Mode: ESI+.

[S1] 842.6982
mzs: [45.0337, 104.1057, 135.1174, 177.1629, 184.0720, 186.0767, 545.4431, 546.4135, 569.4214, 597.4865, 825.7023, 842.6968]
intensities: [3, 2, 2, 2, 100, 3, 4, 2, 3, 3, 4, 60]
assignment: [null, null, null, null, "C5H15NO4P+", null, null, null, null, null, null, "precursor"]
Assignment: Tentative composition C49H97NO7P+.

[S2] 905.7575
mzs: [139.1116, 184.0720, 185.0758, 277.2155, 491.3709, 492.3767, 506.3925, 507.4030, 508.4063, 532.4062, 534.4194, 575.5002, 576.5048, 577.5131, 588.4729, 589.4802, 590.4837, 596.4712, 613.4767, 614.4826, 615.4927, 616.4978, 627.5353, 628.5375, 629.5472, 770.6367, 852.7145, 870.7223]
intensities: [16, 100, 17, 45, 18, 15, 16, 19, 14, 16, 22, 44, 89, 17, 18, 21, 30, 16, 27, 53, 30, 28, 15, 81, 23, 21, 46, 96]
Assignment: Precursor loses H2O + NH3 to 870.7223.

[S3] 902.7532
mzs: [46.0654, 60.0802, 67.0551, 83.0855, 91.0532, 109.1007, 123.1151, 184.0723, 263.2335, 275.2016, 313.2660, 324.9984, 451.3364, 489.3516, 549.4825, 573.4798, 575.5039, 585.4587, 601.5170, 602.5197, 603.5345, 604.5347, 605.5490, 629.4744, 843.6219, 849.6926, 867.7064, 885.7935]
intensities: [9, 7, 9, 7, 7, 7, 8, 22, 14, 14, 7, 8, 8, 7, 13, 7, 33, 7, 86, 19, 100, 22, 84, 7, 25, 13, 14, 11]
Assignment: Small ions: 109.1007 C8H13+, 83.0855 C6H11+, 67.0551 C5H7+, 60.0802 C3H10N+, 46.0654 C2H8N+.

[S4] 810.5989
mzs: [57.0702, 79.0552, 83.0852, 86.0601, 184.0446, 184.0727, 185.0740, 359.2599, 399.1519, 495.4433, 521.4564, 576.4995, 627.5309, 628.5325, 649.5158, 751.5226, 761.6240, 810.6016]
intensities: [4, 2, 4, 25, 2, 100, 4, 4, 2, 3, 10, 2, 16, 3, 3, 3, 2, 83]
assignment: [null, null, "C6H11+", "C4H8NO+", null, "C5H15NO4P+", null, null, null, null, "C33H61O4+", null, "C41H71O4+", null, null, null, null, "precursor"]
Assignment: Likely formula C46H84NO8P ([M+H]+, ion C46H85NO8P+). Likely class: Glycerophospholipids.

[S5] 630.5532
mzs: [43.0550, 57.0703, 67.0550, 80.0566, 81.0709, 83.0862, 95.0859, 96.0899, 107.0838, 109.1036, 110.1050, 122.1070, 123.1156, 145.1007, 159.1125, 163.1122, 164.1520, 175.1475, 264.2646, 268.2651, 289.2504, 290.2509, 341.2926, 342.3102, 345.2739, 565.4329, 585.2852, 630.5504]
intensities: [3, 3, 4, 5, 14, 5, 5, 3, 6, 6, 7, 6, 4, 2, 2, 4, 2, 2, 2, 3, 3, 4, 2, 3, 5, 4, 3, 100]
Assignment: Small ions: 163.1122 C11H15O+, 145.1007 C11H13+, 95.0859 C7H11+, 83.0862 C6H11+, 81.0709 C6H9+, 67.0550 C5H7+, 57.0703 C4H9+, 43.0550 C3H7+.

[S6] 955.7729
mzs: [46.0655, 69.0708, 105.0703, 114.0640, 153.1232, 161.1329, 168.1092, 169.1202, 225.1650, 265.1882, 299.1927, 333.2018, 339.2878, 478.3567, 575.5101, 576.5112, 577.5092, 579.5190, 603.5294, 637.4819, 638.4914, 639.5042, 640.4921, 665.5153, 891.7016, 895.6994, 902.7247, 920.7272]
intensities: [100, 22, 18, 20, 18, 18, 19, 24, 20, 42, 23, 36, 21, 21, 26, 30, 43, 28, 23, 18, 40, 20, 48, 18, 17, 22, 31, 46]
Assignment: Small ions: 161.1329 C12H17+, 105.0703 C8H9+, 69.0708 C5H9+, 46.0655 C2H8N+.

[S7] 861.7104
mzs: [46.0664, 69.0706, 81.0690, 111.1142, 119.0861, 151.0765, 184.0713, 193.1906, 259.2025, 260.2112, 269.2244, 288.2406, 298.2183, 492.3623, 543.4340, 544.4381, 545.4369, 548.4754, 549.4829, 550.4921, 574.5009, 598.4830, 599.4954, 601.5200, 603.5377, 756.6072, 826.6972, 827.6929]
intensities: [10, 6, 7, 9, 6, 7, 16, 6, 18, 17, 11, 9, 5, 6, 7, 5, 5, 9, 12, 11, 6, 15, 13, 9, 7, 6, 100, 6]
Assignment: Small ions: 119.0861 C9H11+, 69.0706 C5H9+.

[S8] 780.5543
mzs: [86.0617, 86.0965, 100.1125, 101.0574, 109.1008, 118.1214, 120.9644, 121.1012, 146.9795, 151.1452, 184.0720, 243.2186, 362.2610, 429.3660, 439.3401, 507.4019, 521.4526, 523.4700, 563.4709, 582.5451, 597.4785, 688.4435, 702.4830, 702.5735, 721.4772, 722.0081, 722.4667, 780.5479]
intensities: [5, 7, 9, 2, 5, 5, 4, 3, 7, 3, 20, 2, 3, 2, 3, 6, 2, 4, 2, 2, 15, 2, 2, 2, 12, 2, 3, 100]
assignment: [null, "C5H12N+", "C6H14N+", null, "C8H13+", "C6H16NO+", null, "C9H13+", null, null, "C5H15NO4P+", null, null, null, "C26H47O5+", "C31H55O5+", "C33H61O4+", "C33H63O4+", null, "C36H72NO4+", null, null, "C41H69NO6P+ loss of C3H10O2", null, "C41H70O8P+ loss of C3H9N", null, null, "precursor"]
Assignment: Tentative composition C44H79NO8P+.

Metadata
Organism or sample type: Homo sapiens
MS platform: 6545 Q-TOF LC/MS
Data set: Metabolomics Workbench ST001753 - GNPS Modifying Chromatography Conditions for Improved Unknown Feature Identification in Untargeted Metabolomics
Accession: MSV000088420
